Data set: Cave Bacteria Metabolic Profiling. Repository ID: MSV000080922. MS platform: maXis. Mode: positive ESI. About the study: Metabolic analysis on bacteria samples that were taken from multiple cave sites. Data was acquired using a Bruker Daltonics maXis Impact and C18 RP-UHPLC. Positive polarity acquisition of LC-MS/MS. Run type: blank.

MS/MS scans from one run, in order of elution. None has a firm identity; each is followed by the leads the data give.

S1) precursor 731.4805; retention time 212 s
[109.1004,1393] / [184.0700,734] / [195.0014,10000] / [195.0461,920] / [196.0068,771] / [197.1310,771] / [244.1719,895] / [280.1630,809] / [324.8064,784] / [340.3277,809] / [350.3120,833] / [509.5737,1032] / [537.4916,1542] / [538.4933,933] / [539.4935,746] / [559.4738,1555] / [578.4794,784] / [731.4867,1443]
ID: Best ion formula, uncertain: C37H73NaO10P+.
Peak formulas, by exact mass: 195.0461: C13H7O2+ | 731.4867: C37H73NaO10P+ precursor

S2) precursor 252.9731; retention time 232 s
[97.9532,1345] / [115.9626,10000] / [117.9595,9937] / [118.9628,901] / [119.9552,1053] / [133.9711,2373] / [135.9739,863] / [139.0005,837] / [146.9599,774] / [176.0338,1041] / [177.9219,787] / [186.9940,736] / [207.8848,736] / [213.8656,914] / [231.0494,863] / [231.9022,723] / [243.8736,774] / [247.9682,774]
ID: Reads as inorganic or metal-containing ion. This scan alone may not settle the call.

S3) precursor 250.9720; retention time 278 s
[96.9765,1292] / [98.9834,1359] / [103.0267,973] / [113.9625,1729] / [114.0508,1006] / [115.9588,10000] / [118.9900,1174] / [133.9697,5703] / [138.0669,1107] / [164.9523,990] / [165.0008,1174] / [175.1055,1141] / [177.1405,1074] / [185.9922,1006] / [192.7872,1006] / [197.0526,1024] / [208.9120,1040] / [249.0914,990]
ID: Tentative formulas, best first: C3H9O9P2+ 0.14.

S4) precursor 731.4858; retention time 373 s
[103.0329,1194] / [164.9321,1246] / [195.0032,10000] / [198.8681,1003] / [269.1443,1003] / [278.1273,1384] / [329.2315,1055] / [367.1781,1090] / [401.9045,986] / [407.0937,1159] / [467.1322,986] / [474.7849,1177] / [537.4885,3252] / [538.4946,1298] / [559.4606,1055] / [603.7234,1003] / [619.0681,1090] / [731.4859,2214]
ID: Best ion formula, uncertain: C37H73NaO10P+.

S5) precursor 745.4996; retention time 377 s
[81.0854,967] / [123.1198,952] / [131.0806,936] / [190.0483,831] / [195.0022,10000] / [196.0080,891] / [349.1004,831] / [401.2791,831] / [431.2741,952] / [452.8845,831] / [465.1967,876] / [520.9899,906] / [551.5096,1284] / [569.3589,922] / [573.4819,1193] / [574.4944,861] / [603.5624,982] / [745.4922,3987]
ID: Best ion formula, uncertain: C38H75NaO10P+.
Peak formulas, by exact mass: 195.0022: C3H9NaO6P+ | 431.2741: C19H44O8P+ | 551.5096: C35H67O4+ | 569.3589: C29H55NaO7P+ | 603.5624: C36H75O6+ | 745.4922: C38H75NaO10P+ precursor

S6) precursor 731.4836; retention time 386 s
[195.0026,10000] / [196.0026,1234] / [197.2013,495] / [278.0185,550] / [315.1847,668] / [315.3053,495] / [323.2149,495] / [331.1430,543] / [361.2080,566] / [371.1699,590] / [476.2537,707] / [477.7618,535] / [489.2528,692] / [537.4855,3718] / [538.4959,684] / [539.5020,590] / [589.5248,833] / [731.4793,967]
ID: Likely formula C37H73O10P ([M+Na]+, ion C37H73NaO10P+). Likely class: Glycerophospholipids.
Peak formulas, by exact mass: 195.0026: C3H9NaO6P+ | 731.4793: C37H73NaO10P+ precursor

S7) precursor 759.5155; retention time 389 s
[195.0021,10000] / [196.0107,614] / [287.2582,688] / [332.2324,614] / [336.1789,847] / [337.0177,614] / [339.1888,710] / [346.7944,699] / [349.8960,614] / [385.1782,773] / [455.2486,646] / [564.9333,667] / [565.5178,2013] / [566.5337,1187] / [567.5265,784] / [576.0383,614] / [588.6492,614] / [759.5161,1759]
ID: Best ion formula, uncertain: C39H77NaO10P+.
Peak formulas, by exact mass: 195.0021: C3H9NaO6P+ | 287.2582: C17H35O3+ | 455.2486: C22H41NaO6P+ | 759.5161: C39H77NaO10P+ precursor

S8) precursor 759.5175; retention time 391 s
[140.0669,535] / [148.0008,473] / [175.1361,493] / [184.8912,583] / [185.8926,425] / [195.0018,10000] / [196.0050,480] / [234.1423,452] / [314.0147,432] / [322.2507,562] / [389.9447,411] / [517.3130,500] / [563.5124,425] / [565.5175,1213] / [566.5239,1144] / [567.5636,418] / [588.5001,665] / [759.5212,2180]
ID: Best ion formula, uncertain: C39H77NaO10P+.
Peak formulas, by exact mass: 517.3130: C23H50O10P+ | 759.5212: C39H77NaO10P+ precursor

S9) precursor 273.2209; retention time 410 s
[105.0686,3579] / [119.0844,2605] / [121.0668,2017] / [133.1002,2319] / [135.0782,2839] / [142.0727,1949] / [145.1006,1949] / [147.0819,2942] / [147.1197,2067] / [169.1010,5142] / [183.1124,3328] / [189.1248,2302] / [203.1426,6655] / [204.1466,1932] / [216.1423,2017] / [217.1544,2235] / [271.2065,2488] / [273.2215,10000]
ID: The ion is C19H29O+.

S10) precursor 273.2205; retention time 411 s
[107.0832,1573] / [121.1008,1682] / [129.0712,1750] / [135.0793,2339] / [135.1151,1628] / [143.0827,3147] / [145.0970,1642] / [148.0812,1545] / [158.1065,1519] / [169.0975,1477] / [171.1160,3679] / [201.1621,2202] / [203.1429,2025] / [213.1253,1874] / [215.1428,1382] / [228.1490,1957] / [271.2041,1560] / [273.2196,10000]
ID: The ion is C19H29O+. This scan alone may not settle the call.

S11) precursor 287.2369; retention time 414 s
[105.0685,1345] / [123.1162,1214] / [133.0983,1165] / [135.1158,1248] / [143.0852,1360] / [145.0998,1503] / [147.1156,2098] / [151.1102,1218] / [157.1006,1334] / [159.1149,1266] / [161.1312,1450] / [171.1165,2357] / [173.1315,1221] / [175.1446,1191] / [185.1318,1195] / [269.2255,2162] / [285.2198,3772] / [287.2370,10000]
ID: The ion is C20H31O+.
Peak formulas, by exact mass: 105.0685: C8H9+ | 123.1162: C9H15+ | 135.1158: C10H15+ | 143.0852: C11H11+ | 145.0998: C11H13+ | 147.1156: C11H15+ | 151.1102: C10H15O+ | 157.1006: C12H13+ | 161.1312: C12H17+ | 171.1165: C13H15+ | 173.1315: C13H17+ | 185.1318: C14H17+ | 269.2255: C20H29+ | 287.2370: C20H31O+ precursor

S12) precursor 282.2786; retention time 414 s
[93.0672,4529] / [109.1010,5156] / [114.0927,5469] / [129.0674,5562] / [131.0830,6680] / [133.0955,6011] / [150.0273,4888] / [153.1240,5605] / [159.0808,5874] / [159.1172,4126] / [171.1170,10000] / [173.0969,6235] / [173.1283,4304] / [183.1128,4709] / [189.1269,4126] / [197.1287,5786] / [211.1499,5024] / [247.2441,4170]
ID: Best ion formula, uncertain: C18H36NO+. This scan alone may not settle the call. Much of the strong signal is not assigned to this ion.

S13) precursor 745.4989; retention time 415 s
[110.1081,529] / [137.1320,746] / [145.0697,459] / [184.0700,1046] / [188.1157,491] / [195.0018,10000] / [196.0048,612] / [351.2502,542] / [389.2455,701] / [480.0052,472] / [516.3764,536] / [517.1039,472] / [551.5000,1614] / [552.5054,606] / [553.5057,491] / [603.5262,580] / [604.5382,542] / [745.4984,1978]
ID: Best ion formula, uncertain: C38H75NaO10P+.

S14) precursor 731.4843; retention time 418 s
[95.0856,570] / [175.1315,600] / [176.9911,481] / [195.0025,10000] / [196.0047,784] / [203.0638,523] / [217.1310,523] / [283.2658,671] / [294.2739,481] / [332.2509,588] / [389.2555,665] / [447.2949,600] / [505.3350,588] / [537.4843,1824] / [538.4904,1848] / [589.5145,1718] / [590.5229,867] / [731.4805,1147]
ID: Likely formula C37H73O10P ([M+Na]+, ion C37H73NaO10P+).
Peak formulas, by exact mass: 95.0856: C7H11+ | 175.1315: C9H19O3+ | 195.0025: C3H9NaO6P+ | 283.2658: C18H35O2+ | 731.4805: C37H73NaO10P+ precursor

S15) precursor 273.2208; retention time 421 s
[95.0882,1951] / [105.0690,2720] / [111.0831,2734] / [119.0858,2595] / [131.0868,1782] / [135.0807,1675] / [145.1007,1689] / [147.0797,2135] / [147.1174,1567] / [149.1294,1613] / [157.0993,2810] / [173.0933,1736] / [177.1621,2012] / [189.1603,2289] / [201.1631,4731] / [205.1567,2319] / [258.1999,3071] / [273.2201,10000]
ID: Best ion formula, uncertain: C19H29O+.
Peak formulas, by exact mass: 105.0690: C8H9+ | 119.0858: C9H11+ | 131.0868: C10H11+ | 135.0807: C9H11O+ | 145.1007: C11H13+ | 147.0797: C10H11O+ | 147.1174: C11H15+ | 177.1621: C13H21+ | 201.1631: C15H21+ | 205.1567: C14H21O+ | 273.2201: C19H29O+ precursor

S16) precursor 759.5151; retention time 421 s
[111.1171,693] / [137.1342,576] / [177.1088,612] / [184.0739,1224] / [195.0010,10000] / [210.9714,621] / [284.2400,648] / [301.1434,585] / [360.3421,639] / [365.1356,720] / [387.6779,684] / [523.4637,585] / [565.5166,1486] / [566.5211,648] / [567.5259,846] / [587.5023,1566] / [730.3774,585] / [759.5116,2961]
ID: Likely formula C39H77O10P ([M+Na]+, ion C39H77NaO10P+). Likely class: Glycerophospholipids.
Peak formulas, by exact mass: 111.1171: C8H15+ | 137.1342: C10H17+ | 759.5116: C39H77NaO10P+ precursor

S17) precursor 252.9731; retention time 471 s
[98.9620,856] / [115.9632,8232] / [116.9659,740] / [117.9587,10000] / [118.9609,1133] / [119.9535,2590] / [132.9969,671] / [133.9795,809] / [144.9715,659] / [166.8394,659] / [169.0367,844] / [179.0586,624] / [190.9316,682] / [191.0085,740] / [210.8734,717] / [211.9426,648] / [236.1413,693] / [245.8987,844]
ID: Tentative formulas, best first: C9H5N2O3S2+ 0.11.

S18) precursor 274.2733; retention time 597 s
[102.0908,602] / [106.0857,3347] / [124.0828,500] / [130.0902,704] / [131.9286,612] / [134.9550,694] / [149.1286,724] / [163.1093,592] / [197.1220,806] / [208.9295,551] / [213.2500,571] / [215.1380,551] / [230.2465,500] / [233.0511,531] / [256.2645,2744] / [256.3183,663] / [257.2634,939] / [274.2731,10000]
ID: Best ion formula, uncertain: C16H36NO2+.

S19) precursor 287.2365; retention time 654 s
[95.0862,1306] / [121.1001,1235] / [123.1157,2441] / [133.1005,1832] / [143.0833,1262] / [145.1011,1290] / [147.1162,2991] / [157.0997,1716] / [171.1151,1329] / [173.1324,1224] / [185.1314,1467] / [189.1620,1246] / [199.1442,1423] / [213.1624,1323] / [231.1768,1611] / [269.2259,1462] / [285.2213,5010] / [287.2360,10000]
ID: The ion is C20H31O+.
Peak formulas, by exact mass: 95.0862: C7H11+ | 121.1001: C9H13+ | 123.1157: C9H15+ | 133.1005: C10H13+ | 145.1011: C11H13+ | 147.1162: C11H15+ | 157.0997: C12H13+ | 171.1151: C13H15+ | 173.1324: C13H17+ | 185.1314: C14H17+ | 189.1620: C14H21+ | 213.1624: C16H21+ | 231.1768: C16H23O+ | 269.2259: C20H29+ | 287.2360: C20H31O+ precursor

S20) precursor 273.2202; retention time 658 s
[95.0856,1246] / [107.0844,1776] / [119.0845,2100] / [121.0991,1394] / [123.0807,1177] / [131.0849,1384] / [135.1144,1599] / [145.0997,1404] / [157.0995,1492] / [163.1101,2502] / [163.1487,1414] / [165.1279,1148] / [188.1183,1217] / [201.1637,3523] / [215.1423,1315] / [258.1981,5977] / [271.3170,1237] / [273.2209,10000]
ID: Best ion formula, uncertain: C19H29O+.
Peak formulas, by exact mass: 95.0856: C7H11+ | 107.0844: C8H11+ | 119.0845: C9H11+ | 123.0807: C8H11O+ | 131.0849: C10H11+ | 145.0997: C11H13+ | 157.0995: C12H13+ | 163.1101: C11H15O+ | 163.1487: C12H19+ | 165.1279: C11H17O+ | 201.1637: C15H21+ | 215.1423: C15H19O+ | 273.2209: C19H29O+ precursor

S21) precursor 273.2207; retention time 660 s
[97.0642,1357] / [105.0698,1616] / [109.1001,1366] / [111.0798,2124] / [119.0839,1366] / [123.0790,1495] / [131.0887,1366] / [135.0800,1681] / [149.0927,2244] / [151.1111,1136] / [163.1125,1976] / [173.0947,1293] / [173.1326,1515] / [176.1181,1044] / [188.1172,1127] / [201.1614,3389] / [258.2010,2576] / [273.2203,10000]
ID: Best ion formula, uncertain: C19H29O+.
Peak formulas, by exact mass: 97.0642: C6H9O+ | 105.0698: C8H9+ | 109.1001: C8H13+ | 111.0798: C7H11O+ | 119.0839: C9H11+ | 123.0790: C8H11O+ | 135.0800: C9H11O+ | 151.1111: C10H15O+ | 163.1125: C11H15O+ | 173.0947: C12H13O+ | 173.1326: C13H17+ | 273.2203: C19H29O+ precursor

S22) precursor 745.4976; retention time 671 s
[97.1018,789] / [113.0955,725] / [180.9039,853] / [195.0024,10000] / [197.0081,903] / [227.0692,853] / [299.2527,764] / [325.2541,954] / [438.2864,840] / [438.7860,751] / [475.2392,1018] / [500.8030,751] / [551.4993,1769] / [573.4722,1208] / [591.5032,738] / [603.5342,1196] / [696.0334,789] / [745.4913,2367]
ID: Likely formula C38H75O10P ([M+Na]+, ion C38H75NaO10P+). Likely class: Glycerophospholipids.
Peak formulas, by exact mass: 97.1018: C7H13+ | 113.0955: C7H13O+ | 195.0024: C3H9NaO6P+ | 475.2392: C21H41NaO8P+ | 603.5342: C37H72NaO4+ | 745.4913: C38H75NaO10P+ precursor

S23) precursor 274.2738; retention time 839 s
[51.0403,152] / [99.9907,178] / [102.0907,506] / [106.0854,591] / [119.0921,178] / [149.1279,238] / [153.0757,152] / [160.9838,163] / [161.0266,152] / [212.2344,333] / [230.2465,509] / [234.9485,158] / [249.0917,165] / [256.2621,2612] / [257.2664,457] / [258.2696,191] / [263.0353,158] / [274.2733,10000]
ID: Likely formula C16H35NO2 ([M+H]+, ion C16H36NO2+).
Chance of each structure: Palmitic acid, CCCCCCCCCCCCCCCC(=O)O as [M+NH4]+ (13%) | Lauryldiethanolamine, CCCCCCCCCCCCN(CCO)CCO as [M+H]+ (3%) | none of these (84%)
Peak formulas, by exact mass: 102.0907: C5H12NO+ | 106.0854: C4H12NO2+ | 230.2465: C14H32NO+ | 256.2621: C16H34NO+ | 274.2733: C16H36NO2+ precursor

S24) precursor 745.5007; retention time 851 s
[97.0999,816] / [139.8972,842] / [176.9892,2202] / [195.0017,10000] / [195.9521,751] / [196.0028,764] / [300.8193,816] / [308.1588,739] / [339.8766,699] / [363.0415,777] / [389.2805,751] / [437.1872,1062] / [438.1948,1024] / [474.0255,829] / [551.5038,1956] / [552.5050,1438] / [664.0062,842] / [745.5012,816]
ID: Likely formula C38H75O10P ([M+Na]+, ion C38H75NaO10P+). Likely class: Glycerophospholipids.
Peak formulas, by exact mass: 97.0999: C7H13+ | 437.1872: C17H35NaO9P+ | 745.5012: C38H75NaO10P+ precursor

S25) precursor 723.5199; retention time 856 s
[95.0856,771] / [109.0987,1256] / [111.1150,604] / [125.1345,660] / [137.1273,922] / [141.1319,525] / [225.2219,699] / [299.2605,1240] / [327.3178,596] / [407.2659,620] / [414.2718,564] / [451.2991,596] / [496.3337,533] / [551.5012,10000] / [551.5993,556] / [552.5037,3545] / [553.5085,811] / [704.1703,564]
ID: Likely formula C38H75O10P ([M+H]+, ion C38H76O10P+). Likely class: Glycerophospholipids.
Peak formulas, by exact mass: 95.0856: C7H11+ | 111.1150: C8H15+ | 125.1345: C9H17+ | 225.2219: C15H29O+ | 299.2605: C18H35O3+
